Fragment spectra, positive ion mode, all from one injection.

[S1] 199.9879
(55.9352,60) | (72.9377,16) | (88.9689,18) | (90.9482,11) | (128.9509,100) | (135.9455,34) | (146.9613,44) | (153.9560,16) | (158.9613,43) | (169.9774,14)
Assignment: Likely inorganic or metal-containing ion. Confidence 0.80. tR 277 s.

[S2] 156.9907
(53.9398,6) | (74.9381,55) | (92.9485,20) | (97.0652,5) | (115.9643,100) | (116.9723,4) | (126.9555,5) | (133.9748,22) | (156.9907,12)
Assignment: Likely inorganic or metal-containing ion. Confidence 0.80. tR 278 s.

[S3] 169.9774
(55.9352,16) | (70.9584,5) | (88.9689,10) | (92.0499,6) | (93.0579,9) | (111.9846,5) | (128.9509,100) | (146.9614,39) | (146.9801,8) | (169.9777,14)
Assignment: Likely inorganic or metal-containing ion. Confidence 0.80. tR 278 s.

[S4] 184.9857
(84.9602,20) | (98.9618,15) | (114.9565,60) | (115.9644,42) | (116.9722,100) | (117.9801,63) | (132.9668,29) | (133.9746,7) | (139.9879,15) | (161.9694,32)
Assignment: Likely inorganic or metal-containing ion. Confidence 0.80. tR 278 s.

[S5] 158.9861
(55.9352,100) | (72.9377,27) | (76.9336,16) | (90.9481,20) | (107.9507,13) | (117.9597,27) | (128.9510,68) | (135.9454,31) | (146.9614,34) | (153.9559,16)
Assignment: Likely inorganic or metal-containing ion. Confidence 0.80. tR 279 s.

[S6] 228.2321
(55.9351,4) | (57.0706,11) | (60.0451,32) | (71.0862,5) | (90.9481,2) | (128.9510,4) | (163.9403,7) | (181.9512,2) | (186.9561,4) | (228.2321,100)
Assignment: Likely formula C14H29NO ([M+H]+, ion C14H30NO+). This scan alone may not settle the call. Confidence 0.89. tR 281 s.
Possible structures for C14H29NO [M+H]+ (probability): 0.43 N-dodecylacetamide, CCCCCCCCCCCCNC(C)=O | 0.57 other

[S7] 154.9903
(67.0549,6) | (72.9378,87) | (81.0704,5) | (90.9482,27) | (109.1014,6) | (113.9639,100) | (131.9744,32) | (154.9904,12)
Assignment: Likely inorganic or metal-containing ion. Confidence 0.80. tR 281 s.

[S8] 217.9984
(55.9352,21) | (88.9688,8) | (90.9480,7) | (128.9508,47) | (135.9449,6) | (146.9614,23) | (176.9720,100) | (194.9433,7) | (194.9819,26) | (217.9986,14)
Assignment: Likely inorganic or metal-containing ion. Confidence 0.80. tR 282 s.

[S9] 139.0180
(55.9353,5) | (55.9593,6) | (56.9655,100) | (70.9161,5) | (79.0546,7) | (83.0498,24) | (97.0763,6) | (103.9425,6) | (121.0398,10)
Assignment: Probably not a sample metabolite as such: calcium adduct ion, CaC4H7N2O+. This scan alone may not settle the call. Confidence 0.90. tR 282 s.

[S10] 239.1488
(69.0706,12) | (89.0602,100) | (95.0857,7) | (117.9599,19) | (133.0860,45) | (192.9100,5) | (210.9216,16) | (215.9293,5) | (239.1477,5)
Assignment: Likely pentaethylene glycol, OCCOCCOCCOCCOCCO (C10H22O6, [M+H]+). Confidence 0.86. tR 282 s.
Possible structures for C10H22O6 [M+H]+ (probability): 0.86 pentaethylene glycol, OCCOCCOCCOCCOCCO | 0.14 other

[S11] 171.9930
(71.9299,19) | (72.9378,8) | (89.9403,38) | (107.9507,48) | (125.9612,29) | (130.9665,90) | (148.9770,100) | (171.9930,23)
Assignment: Likely inorganic or metal-containing ion. Confidence 0.80. tR 283 s.

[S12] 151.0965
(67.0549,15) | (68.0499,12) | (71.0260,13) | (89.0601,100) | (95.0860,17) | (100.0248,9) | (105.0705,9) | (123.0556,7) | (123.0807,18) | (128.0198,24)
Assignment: Likely Triethylene glycol, OCCOCCOCCO (C6H14O4, [M+H]+). Confidence 0.75. tR 283 s.
Possible structures for C6H14O4 [M+H]+ (probability): 0.75 Triethylene glycol, OCCOCCOCCO | 0.25 other

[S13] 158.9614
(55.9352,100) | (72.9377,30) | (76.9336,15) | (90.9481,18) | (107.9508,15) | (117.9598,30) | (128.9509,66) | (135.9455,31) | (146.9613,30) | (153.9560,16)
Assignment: Likely inorganic or metal-containing ion. Confidence 0.80. tR 283 s.

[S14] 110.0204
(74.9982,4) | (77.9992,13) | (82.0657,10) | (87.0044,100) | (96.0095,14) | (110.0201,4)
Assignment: Probably not a sample metabolite as such: magnesium adduct ion, MgC2H4N3O+. This scan alone may not settle the call. Confidence 0.90. tR 284 s.

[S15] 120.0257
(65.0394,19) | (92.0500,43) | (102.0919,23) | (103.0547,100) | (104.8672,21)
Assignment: No annotation. tR 284 s.

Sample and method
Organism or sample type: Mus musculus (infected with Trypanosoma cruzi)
Instrument: Q Exactive
Treatment: benznidazole
Latitude and longitude as deposited: 35.19 N, 97.44 W
Health: acute Chagas disease
Material: blood plasma
Extract: methanol (100%)
Method: polar C18, positive mode, Q Exactive
Dataset: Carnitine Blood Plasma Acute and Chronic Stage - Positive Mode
